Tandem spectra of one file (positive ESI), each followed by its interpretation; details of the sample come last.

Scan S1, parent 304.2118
strong (>30%): 88.0399 99.0445 [C5H7O2+] 121.1013 [C9H13+] 130.0500 148.0605 207.1378 [C13H19O2+ (C2H11NO3 lost)] 225.1486 [C13H21O3+ (C2H9NO2 lost)]
medium (5-30%): 74.0971 84.0450 149.0962 [C10H13O+]
Interpretation: Ion formula probably C15H30NO5+. Estimated probability 0.50. Retention time: 2.6 min.

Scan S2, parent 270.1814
strong (>30%): 70.0658 [C4H8N+] 137.0599 [C8H9O2+] 166.1227 [C10H16NO+] 252.1705 [C13H22N3O2+ (H2O lost)] 270.1811 [C13H24N3O3+ precursor]
medium (5-30%): 112.0872 [C5H10N3+] 149.0962 [C10H13O+] 206.1654 [C12H20N3+ (CH2O2 + H2O lost)] 234.1607 [C13H20N3O+ (2 H2O lost)] 237.1123
Interpretation: Ion formula probably C13H24N3O3+. Estimated probability 0.59. Retention time: 2.4 min.

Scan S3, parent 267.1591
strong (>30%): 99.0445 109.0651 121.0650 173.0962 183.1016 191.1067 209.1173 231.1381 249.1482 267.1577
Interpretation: Mass differences fit H2O to 249.1482, 2 H2O to 231.1381. Small ions: 121.0650 C8H9O+, 109.0651 C7H9O+, 99.0445 C5H7O2+. Retention time: 2.4 min.

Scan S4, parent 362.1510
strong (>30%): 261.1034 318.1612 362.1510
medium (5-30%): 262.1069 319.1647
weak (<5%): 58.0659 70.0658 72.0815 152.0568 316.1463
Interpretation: Levofloxacin, CC1COc2c(N3CCN(C)CC3)c(F)cc3c(=O)c(C(=O)O)cn1c23; C18H20FN3O4, [M+H]+. No standard was run. Retention time: 2.5 min.

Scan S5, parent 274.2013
strong (>30%): 95.0496 [C6H7O+] 153.0910 211.1329 [C12H19O3+ (C2H9NO lost)]
medium (5-30%): 99.0445 [C5H7O2+] 104.0710 109.0652 [C7H9O+] 135.0806 [C9H11O+] 151.1118 154.0943 169.1223 [C10H17O2+]
Interpretation: Ion formula probably C14H28NO4+. Estimated probability 0.72. Retention time: 2.3 min.

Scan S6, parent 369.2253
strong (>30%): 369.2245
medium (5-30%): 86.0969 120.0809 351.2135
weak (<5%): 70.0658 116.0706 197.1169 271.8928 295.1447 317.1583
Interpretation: Small ions: 120.0809 C8H10N+, 116.0706 C5H10NO2+, 86.0969 C5H12N+, 70.0658 C4H8N+. Possible markers: 120.0809 (phenylalanine immonium), 86.0969 (leucine or isoleucine immonium), 70.0658 (proline immonium). Retention time: 2.5 min.

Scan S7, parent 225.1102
strong (>30%): 71.0499 [C4H7O+] 93.0704 [C7H9+] 99.0445 [C5H7O2+] 123.0807 [C8H11O+] 127.0755 [C7H11O2+ (C3H7NaO2 lost)] 133.1013 [C10H13+ (H5NaO4 lost)] 151.1118 [C10H15O+ (H3NaO3 lost)] 173.1326 209.1537 225.1097 [C10H18NaO4+ precursor]
Interpretation: Ion formula probably C10H18NaO4+. This spectrum alone may not be enough to confirm it. Estimated probability 0.66. Retention time: 2.5 min.

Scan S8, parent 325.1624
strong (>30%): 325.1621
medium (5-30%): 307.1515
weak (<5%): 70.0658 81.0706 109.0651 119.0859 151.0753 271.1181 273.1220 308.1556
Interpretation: Small ions: 119.0859 C9H11+, 109.0651 C7H9O+. Retention time: 2.3 min.

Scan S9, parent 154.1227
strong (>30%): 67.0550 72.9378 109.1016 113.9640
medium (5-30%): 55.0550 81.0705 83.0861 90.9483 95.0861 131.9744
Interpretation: The ion is C9H16NO+. Much of the strong signal is not assigned to this ion. Retention time: 2.6 min.

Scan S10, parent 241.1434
strong (>30%): 99.0445 [C5H7O2+] 207.1379
medium (5-30%): 71.0498 [C4H7O+] 95.0496 [C6H7O+] 109.0652 [C7H9O+] 123.0806 [C8H11O+] 125.0962 [C8H13O+] 149.0962 [C10H13O+ (C3H8O3 lost)] 205.1223 [C13H17O2+ (2 H2O lost)] 223.1330 [C13H19O3+ (H2O lost)]
Interpretation: Likely formula C13H20O4 ([M+H]+, ion C13H21O4+). Estimated probability 0.82. Retention time: 2.4 min.

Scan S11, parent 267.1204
strong (>30%): 267.1203 [C12H20NaO5+ precursor]
medium (5-30%): 99.0446 [C5H7O2+] 109.0651 [C7H9O+] 123.0807 [C8H11O+] 167.1067 [C10H15O2+] 191.1066 [C12H15O2+ (H5NaO3 lost)] 209.1170 [C12H17O3+ (H3NaO2 lost)] 249.1486 251.1755
weak (<5%): 107.0859 [C8H11+]
Interpretation: Likely formula C12H20O5 ([M+Na]+, ion C12H20NaO5+). This scan alone may not settle the call. Estimated probability 0.70. Retention time: 2.3 min.

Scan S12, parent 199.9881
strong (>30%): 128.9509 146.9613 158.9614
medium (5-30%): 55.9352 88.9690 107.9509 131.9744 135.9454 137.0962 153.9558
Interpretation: Reads as inorganic or metal-containing ion. Estimated probability 0.80. Retention time: 2.4 min.

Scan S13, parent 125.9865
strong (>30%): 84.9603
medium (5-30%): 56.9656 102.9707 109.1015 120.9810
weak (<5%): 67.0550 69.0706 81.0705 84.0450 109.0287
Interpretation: Reads as calcium adduct ion (CaC3H4NO2+). Estimated probability 0.79. Retention time: 2.3 min.

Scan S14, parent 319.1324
strong (>30%): 111.0808 [C7H11O+] 125.0963 [C8H13O+] 239.1640 257.1747 319.1323 [C13H23N2O5S+ precursor]
medium (5-30%): 99.0445 [C5H7O2+] 123.0806 [C8H11O+] 155.0526 [C8H11OS+] 198.0949 [C10H16NOS+] 221.1537
Interpretation: Ion formula probably C13H23N2O5S+. Estimated probability 0.61. Retention time: 2.6 min.
Chance of each structure for C13H22N2O5S [M+H]+: O=C(O)CCCCCCC1NC(C(=O)NCC(=O)O)CS1 (in silico) 12%; something else 88%

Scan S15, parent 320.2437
strong (>30%): 111.0808 [C7H11O+] 129.1024 221.1535 [C14H21O2+ (C2H13NO3 lost)] 257.1744
medium (5-30%): 72.0815 120.0810 157.0971 166.0865 [C9H12NO2+] 181.1223 239.1639 [C14H23O3+ (C2H11NO2 lost)]
Interpretation: Ion formula probably C16H34NO5+. Estimated probability 0.77. Retention time: 2.5 min.

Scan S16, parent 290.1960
strong (>30%): 143.1067 [C8H15O2+]
medium (5-30%): 74.0971 107.0860 [C8H11+] 125.0964 [C8H13O+] 144.1103 169.0859 181.1224 [C11H17O2+] 209.1534 [C13H21O2+ (CH7NO3 lost)] 268.8910 290.1962 [C14H28NO5+ precursor]
Interpretation: Likely formula C14H24O5 ([M+NH4]+, ion C14H28NO5+). Estimated probability 0.77. Retention time: 2.3 min.

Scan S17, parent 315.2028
strong (>30%): 141.0910 [C8H13O2+] 175.1190 [C6H15N4O2+] 315.2029 [C14H27N4O4+ precursor]
medium (5-30%): 70.0658 [C4H8N+] 86.0970 [C5H12N+] 88.0762 [C4H10NO+] 123.0806 [C8H11O+] 149.0597 [C9H9O2+] 158.0929 [C6H12N3O2+] 193.1388
Interpretation: Likely formula C14H26N4O4 ([M+H]+, ion C14H27N4O4+). Estimated probability 0.79. Retention time: 2.3 min.

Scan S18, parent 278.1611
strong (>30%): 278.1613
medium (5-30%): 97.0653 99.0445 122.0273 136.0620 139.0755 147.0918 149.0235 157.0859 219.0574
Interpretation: Small ions: 147.0918 C9H11N2+, 136.0620 C5H6N5+, 99.0445 C5H7O2+, 97.0653 C6H9O+. Possible markers: 136.0620 (protonated adenine). Retention time: 2.3 min.

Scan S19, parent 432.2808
strong (>30%): 89.0603 [C4H9O2+ (piece *CCOCCO)] 133.0861 [C6H13O3+ (piece *CCOCCOCCO)]
medium (5-30%): 86.0970 90.0635 91.8881 107.0860 [C8H11+] 134.0894 177.1121 [C8H17O4+ (piece *CCOCCOCCOCCO)] 179.0487 415.2538
Interpretation: Likely Nonaethylene glycol, OCCOCCOCCOCCOCCOCCOCCOCCOCCO (C18H38O10, [M+NH4]+). Estimated probability 0.85. Retention time: 2.5 min.
Chance of each structure for C18H38O10 [M+NH4]+: Nonaethylene glycol, OCCOCCOCCOCCOCCOCCOCCOCCOCCO 85%; something else 15%

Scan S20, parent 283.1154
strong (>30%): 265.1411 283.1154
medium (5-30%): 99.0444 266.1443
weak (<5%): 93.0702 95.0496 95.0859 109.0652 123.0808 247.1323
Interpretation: Ion formula probably C12H20NaO6+. This ion alone may not settle the call. Retention time: 2.4 min.

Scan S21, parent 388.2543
strong (>30%): 89.0603 [C4H9O2+ (piece *CCOCCO)] 133.0861 [C6H13O3+ (piece *CCOCCOCCO)]
medium (5-30%): 70.0658 177.1122 [C8H17O4+ (piece *CCOCCOCCOCCO)] 209.1534 [C13H21O2+] 371.2277 [C16H35O9+ (NH3 lost)]
weak (<5%): 86.0971 87.0446 90.0636 134.0898
Interpretation: Likely Octaethylene glycol, OCCOCCOCCOCCOCCOCCOCCOCCO (C16H34O9, [M+NH4]+). Estimated probability 0.88. Retention time: 2.4 min.
Chance of each structure for C16H34O9 [M+NH4]+: Octaethylene glycol, OCCOCCOCCOCCOCCOCCOCCOCCO 88%; something else 12%

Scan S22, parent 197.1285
strong (>30%): 106.9923 109.1016 [C8H13+ (C2H4N2O2 lost)] 125.0027 126.9557 137.0962 [C9H13O+ (CH4N2O lost)] 139.1116 [C9H15O+ (CH2N2O lost)] 153.1389 [C9H17N2+ (CO2 lost)] 154.1226 [C9H16NO+ (HNCO lost)] 158.0029
medium (5-30%): 93.0704 [C7H9+]
Interpretation: Ion formula probably C10H17N2O2+. Estimated probability 0.76. Retention time: 2.6 min.

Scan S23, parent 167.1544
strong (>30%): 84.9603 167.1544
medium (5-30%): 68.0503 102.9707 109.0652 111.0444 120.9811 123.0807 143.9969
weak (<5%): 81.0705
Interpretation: The ion is C10H19N2+. This ion alone may not settle the call. Much of the strong signal is not assigned to this ion. Retention time: 2.5 min.

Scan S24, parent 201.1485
strong (>30%): 71.0499 [C4H7O+] 73.0655 [C4H9O+] 95.0861 [C7H11+] 97.0653 [C6H9O+] 99.0810 [C6H11O+] 131.9744 132.9697 159.9695
medium (5-30%): 93.0705 [C7H9+] 183.1380 [C11H19O2+ (H2O lost)]
Interpretation: Likely formula C11H20O3 ([M+H]+, ion C11H21O3+). Estimated probability 0.88. Retention time: 2.3 min.

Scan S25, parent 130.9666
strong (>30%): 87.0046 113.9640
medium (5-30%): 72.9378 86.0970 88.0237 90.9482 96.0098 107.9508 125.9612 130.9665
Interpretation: Reads as iron adduct ion (FeC2H5NO2+). This scan alone may not settle the call. Estimated probability 0.95. Retention time: 2.3 min.

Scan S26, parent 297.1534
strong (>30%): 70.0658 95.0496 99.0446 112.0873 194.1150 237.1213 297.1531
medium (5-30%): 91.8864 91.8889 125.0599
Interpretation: Small ions: 125.0599 C7H9O2+, 112.0873 C5H10N3+, 99.0446 C5H7O2+, 95.0496 C6H7O+. Retention time: 2.6 min.

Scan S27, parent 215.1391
strong (>30%): 154.1227 [C9H16NO+ (CH3NO2 lost)] 172.1332 [C9H18NO2+ (HNCO lost)]
medium (5-30%): 56.0503 [C3H6N+] 67.0550 [C5H7+] 69.0706 [C5H9+] 109.1015 [C8H13+] 137.0961 [C9H13O+ (CH6N2O2 lost)] 155.1259
weak (<5%): 119.0858 [C9H11+ (CH8N2O3 lost)] 173.1366
Interpretation: Likely Dethiobiotin, CC1NC(=O)NC1CCCCCC(=O)O (C10H18N2O3, [M+H]+). Estimated probability 0.78. Retention time: 2.6 min.
Chance of each structure for C10H18N2O3 [M+H]+: Dethiobiotin, CC1NC(=O)NC1CCCCCC(=O)O 78%; something else 22%

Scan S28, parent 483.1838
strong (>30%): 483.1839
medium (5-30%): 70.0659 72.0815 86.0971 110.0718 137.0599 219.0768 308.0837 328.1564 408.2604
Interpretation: Small ions: 110.0718 C5H8N3+, 86.0971 C5H12N+. Possible markers: 110.0718 (histidine immonium), 86.0971 (leucine or isoleucine immonium). Retention time: 2.5 min.

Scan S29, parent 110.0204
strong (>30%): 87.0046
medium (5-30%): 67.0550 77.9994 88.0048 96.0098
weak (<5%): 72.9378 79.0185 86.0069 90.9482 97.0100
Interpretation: Reads as magnesium adduct ion (MgC2H4N3O+). This scan alone may not settle the call. Estimated probability 0.89. Retention time: 2.4 min.

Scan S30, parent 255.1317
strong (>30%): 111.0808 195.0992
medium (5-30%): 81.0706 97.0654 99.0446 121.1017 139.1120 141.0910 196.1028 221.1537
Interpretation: Small ions: 141.0910 C8H13O2+, 111.0808 C7H11O+, 99.0446 C5H7O2+, 97.0654 C6H9O+, 81.0706 C6H9+. Retention time: 2.6 min.

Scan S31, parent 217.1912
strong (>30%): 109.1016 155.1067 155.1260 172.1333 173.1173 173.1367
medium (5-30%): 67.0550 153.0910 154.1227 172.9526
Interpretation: Ion formula probably C11H25N2O2+. This ion alone may not settle the call. Much of the strong signal is not assigned to this ion. Retention time: 2.5 min.

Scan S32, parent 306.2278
strong (>30%): 149.0963 [C10H13O+] 207.1381 [C13H19O2+ (C2H13NO3 lost)] 225.1485 [C13H21O3+ (C2H11NO2 lost)] 243.1592 [C13H23O4+ (C2H9NO lost)]
medium (5-30%): 84.0451 99.0446 [C5H7O2+] 101.0601 [C5H9O2+] 130.0501 143.1069 [C8H15O2+] 165.1275 [C11H17O+]
Interpretation: Ion formula probably C15H32NO5+. Estimated probability 0.81. Retention time: 2.3 min.

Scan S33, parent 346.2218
strong (>30%): 107.0496 [C7H7O+] 149.0963 [C10H13O+] 209.1173
medium (5-30%): 85.0290 [C4H5O2+] 85.0654 [C5H9O+] 125.0964 [C8H13O+] 137.0599 [C8H9O2+] 143.1068 [C8H15O2+] 265.1438 [C15H21O4+ (C2H11NO2 lost)] 283.1545 [C15H23O5+ (C2H9NO lost)]
Interpretation: Ion formula probably C17H32NO6+. This scan alone may not settle the call. Estimated probability 0.65. Retention time: 2.5 min.

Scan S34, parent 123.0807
strong (>30%): 67.0550 [C5H7+ (C3H4O lost)] 79.0185 [C5H3O+ (C3H8 lost)] 79.0549 [C6H7+ (C2H4O lost)] 81.0705 [C6H9+ (C2H2O lost)] 88.0237 95.0860 [C7H11+ (CO lost)] 123.0807 [C8H11O+ precursor]
medium (5-30%): 56.9656 70.0133 105.0703 [C8H9+ (H2O lost)]
Interpretation: Likely formula C8H10O ([M+H]+, ion C8H11O+). Estimated probability 0.86. Retention time: 2.4 min.

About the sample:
Organism: Homo sapiens
MS platform: Q Exactive
Study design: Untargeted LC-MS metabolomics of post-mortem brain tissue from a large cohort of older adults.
Sample: material: brain tissue
Dataset: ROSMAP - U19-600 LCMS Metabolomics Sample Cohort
